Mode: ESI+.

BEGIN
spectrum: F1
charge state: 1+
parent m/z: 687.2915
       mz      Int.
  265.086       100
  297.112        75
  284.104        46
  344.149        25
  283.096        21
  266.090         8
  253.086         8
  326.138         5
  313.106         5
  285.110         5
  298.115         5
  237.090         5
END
No formula scored well. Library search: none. Eluted at 1.8 min.

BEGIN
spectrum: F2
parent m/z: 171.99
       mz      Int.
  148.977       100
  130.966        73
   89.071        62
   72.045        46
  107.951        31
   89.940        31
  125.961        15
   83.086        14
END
Reads as inorganic or metal-containing ion. (p = 0.80). Eluted at 1.8 min.

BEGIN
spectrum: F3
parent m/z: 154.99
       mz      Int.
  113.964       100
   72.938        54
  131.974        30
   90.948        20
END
Reads as inorganic or metal-containing ion. (p = 0.80). Eluted at 1.8 min.

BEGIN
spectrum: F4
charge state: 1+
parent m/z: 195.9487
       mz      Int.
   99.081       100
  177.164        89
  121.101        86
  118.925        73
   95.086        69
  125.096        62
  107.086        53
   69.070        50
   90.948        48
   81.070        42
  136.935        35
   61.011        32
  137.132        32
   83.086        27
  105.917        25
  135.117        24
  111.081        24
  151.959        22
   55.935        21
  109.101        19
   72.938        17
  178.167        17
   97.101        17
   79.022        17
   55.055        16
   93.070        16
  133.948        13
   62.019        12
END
Reads as inorganic or metal-containing ion. A better scan would help confirm this. (p = 0.78). Eluted at 1.7 min.

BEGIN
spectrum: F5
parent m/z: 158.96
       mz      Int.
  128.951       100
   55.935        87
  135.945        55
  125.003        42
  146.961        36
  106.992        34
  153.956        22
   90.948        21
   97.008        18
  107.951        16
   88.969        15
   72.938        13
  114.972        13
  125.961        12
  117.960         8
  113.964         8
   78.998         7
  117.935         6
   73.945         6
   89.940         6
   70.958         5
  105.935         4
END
Reads as inorganic or metal-containing ion. (p = 0.80). Eluted at 1.8 min.

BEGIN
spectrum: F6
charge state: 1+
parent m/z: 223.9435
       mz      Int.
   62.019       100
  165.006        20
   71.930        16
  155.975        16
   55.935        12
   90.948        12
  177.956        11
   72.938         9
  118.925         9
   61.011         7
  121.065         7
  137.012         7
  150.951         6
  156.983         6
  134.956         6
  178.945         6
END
Reads as inorganic or metal-containing ion. (p = 0.80). Eluted at 1.8 min.

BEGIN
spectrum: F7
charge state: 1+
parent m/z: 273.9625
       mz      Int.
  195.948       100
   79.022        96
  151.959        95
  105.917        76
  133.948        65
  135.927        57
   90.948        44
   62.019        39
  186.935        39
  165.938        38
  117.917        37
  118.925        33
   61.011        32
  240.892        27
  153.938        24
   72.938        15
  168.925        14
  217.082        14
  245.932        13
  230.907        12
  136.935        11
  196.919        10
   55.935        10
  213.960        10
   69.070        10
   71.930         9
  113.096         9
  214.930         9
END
Reads as inorganic or metal-containing ion. (p = 0.80). Eluted at 1.8 min.

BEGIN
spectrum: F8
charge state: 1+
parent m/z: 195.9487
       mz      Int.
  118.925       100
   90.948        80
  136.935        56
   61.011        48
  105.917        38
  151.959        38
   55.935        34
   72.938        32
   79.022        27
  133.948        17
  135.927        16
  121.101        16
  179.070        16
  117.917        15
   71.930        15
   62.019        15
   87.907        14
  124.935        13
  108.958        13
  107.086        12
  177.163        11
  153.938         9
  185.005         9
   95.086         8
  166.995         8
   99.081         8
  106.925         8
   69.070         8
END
Reads as inorganic or metal-containing ion. (p = 0.80). Eluted at 1.8 min.

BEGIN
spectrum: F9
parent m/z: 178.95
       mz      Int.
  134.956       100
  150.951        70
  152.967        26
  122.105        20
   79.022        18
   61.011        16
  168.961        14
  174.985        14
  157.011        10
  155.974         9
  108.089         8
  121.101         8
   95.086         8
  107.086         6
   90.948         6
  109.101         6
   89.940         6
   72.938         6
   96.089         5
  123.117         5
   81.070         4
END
Reads as inorganic or metal-containing ion. (p = 0.80). Eluted at 1.8 min.

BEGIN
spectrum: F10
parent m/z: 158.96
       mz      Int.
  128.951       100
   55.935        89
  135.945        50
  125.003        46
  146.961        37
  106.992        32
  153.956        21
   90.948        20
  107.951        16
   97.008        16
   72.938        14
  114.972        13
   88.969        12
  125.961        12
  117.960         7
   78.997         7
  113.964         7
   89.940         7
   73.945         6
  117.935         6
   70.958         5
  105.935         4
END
Reads as inorganic or metal-containing ion. (p = 0.80). Eluted at 1.8 min.

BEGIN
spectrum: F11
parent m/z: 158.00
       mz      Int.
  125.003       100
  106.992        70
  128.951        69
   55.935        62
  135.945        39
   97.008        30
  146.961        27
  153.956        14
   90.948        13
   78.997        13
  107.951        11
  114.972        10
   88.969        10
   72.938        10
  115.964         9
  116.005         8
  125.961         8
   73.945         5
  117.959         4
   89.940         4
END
Reads as inorganic or metal-containing ion. (p = 0.80). Eluted at 1.8 min.

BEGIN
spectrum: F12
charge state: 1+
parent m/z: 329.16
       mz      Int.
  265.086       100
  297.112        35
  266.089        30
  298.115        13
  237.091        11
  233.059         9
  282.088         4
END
No formula scored well. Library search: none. Eluted at 1.8 min.

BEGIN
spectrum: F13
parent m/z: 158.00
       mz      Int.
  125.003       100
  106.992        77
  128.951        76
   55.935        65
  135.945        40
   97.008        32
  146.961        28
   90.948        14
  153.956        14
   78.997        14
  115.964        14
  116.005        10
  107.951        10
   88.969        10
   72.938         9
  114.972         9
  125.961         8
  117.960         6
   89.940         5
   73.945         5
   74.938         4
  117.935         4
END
Reads as inorganic or metal-containing ion. (p = 0.80). Eluted at 1.8 min.

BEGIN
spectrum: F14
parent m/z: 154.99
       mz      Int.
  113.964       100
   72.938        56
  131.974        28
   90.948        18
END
Reads as inorganic or metal-containing ion. (p = 0.80). Eluted at 1.8 min.

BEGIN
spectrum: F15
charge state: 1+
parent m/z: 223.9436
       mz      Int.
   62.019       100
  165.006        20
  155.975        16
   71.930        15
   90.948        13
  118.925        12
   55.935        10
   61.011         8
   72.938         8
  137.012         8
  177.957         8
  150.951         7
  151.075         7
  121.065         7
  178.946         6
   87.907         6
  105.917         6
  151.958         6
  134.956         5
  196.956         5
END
Reads as inorganic or metal-containing ion. (p = 0.80). Eluted at 1.8 min.

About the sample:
Source: Euphorbiaceae
Instrument: Q-Exactive Plus
Preparation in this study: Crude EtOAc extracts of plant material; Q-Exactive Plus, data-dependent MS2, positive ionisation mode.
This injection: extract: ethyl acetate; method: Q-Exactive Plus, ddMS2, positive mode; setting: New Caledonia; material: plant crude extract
Title: New Caledonian Euphorbiaceae part1
Tags: euphorbiaceae, new-caledonia
Accession: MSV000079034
